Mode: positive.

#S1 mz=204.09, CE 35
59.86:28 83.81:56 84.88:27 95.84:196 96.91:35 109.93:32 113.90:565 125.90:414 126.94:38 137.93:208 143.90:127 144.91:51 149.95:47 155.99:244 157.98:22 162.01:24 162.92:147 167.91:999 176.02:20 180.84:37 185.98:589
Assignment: Tentative composition C8H14NO5+. This spectrum alone may not be enough to confirm it. Retention time: 1358 s.

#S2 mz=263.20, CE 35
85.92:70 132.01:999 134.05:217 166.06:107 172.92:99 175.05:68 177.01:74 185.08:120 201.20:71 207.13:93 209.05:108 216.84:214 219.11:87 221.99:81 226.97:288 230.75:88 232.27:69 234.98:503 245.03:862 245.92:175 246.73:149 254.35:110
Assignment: Tentative composition C12H27N2O4+. This spectrum alone may not be enough to confirm it. Retention time: 1433 s.

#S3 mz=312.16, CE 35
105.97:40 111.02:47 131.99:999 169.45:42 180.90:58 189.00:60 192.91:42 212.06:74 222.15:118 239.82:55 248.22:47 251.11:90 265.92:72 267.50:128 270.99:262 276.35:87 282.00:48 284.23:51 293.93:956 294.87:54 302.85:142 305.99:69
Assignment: Tentative composition C12H26NO8+. This spectrum alone may not be enough to confirm it. Retention time: 1369 s.

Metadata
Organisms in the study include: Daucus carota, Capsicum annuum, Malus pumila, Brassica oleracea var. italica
Instrument: LTQ-FT (Thermo Fisher Scientific)
Sample metadata: organism: Capsicum annuum; isolate: KDRI2022_SE62_KP008; tissue: fruit
Title: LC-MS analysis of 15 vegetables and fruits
